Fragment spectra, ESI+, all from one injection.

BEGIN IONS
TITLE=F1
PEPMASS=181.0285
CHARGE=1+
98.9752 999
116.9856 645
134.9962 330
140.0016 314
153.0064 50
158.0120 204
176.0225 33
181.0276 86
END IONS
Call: Probably not a sample metabolite as such: calcium adduct ion, CaC6H9N2O2+. Observed at 8.6 min.

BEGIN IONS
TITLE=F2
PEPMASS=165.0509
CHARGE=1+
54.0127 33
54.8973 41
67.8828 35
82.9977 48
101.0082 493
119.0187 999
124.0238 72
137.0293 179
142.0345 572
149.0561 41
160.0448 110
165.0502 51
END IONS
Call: Probably not a sample metabolite as such: magnesium adduct ion, MgC6H9N2O2+. Observed at 8.6 min.

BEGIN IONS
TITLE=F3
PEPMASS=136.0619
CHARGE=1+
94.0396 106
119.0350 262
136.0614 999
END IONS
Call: Ion formula C5H6N5+; adduct and structure open. A better scan would help confirm this. Observed at 8.6 min.
Assigned peaks: 94.0396 C4H4N3+ (CH2N2 lost) | 119.0350 C5H3N4+ (NH3 lost) | 136.0614 precursor

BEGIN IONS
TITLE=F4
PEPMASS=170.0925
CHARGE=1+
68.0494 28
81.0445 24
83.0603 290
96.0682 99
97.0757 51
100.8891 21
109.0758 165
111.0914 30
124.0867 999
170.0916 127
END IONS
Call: [M+H]+ of C7H11N3O2, probably 1-Methyl-L-histidine, Cn1cnc(CC(N)C(=O)O)c1. Class: Carboxylic acids and derivatives. Observed at 8.6 min.
Ranked candidates for C7H11N3O2 [M+H]+: 1-Methyl-L-histidine, Cn1cnc(CC(N)C(=O)O)c1: 0.88 | other: 0.12
Assigned peaks: 83.0603 C4H7N2+ (C3H5NO2 lost) | 97.0757 C5H9N2+ (C2H3NO2 lost) | 109.0758 C6H9N2+ (CH3NO2 lost) | 124.0867 C6H10N3+ (CH2O2 lost) | 170.0916 precursor

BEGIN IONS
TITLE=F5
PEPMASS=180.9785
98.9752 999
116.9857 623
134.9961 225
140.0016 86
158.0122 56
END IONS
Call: Likely inorganic or metal-containing ion. Observed at 8.6 min.

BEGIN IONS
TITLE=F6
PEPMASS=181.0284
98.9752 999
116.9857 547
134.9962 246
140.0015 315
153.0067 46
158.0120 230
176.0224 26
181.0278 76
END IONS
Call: Probably not a sample metabolite as such: calcium adduct ion, CaC6H9N2O2+. Observed at 8.7 min.

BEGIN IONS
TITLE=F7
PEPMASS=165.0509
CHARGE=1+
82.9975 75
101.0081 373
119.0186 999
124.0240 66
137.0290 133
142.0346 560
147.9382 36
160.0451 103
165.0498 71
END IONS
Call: Probably not a sample metabolite as such: magnesium adduct ion, MgC6H9N2O2+. Observed at 8.7 min.

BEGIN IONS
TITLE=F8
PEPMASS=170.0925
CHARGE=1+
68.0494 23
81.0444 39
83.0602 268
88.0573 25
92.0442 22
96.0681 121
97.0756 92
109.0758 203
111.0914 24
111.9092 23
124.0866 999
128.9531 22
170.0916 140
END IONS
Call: [M+H]+ of C7H11N3O2, probably 1-Methyl-L-histidine, Cn1cnc(CC(N)C(=O)O)c1. Observed at 8.7 min.
Ranked candidates for C7H11N3O2 [M+H]+: 1-Methyl-L-histidine, Cn1cnc(CC(N)C(=O)O)c1: 0.88 | other: 0.12
Assigned peaks: 83.0602 C4H7N2+ (C3H5NO2 lost) | 97.0756 C5H9N2+ (C2H3NO2 lost) | 109.0758 C6H9N2+ (CH3NO2 lost) | 124.0866 C6H10N3+ (CH2O2 lost) | 170.0916 precursor

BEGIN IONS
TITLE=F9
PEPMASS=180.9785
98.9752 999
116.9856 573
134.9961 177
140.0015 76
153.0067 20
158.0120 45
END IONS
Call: Likely inorganic or metal-containing ion. Observed at 8.7 min.

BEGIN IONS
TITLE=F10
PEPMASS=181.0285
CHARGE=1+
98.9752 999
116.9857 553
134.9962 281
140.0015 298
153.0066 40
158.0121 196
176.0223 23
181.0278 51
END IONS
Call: Probably not a sample metabolite as such: calcium adduct ion, CaC6H9N2O2+. Observed at 8.8 min.

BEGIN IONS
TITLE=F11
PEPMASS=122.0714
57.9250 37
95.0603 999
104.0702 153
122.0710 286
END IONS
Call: C6H8N3+; most likely C6H7N3 as [M+H]+. No structure assigned. Observed at 8.8 min.
Ranked candidates for C6H7N3 [M+H]+: 2-(1-methylimidazol-2-yl)acetonitrile, Cn1ccnc1CC#N: 0.13 | other: 0.87
Assigned peaks: 95.0603 C5H7N2+ (HCN lost) | 122.0710 precursor

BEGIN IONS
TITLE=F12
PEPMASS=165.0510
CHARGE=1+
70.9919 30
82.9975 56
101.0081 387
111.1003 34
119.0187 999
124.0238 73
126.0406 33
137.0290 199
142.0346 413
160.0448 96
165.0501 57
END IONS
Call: Probably not a sample metabolite as such: magnesium adduct ion, MgC6H9N2O2+. Observed at 8.9 min.

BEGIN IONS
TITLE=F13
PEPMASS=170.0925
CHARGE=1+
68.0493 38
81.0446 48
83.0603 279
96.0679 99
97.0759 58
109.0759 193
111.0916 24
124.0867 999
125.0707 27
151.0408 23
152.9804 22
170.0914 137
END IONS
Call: [M+H]+ of C7H11N3O2, probably 1-Methyl-L-histidine, Cn1cnc(CC(N)C(=O)O)c1. Class: Carboxylic acids and derivatives. Observed at 8.9 min.
Ranked candidates for C7H11N3O2 [M+H]+: 1-Methyl-L-histidine, Cn1cnc(CC(N)C(=O)O)c1: 0.88 | other: 0.12
Assigned peaks: 81.0446 C4H5N2+ (C3H7NO2 lost) | 83.0603 C4H7N2+ (C3H5NO2 lost) | 97.0759 C5H9N2+ (C2H3NO2 lost) | 109.0759 C6H9N2+ (CH3NO2 lost) | 124.0867 C6H10N3+ (CH2O2 lost) | 170.0914 precursor

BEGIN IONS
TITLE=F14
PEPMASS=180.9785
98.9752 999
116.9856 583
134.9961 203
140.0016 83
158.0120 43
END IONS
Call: Likely inorganic or metal-containing ion. Observed at 8.9 min.

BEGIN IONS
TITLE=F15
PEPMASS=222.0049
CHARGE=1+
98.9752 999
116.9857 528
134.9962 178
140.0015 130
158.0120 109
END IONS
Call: Probably not a sample metabolite as such: calcium adduct ion, CaC6H9NO4Na+. Observed at 8.9 min.

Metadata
Acquired on: Thermo Fusion
Sample metadata: material: metabolite standards; run type: standard; method: positive ion mode
Study: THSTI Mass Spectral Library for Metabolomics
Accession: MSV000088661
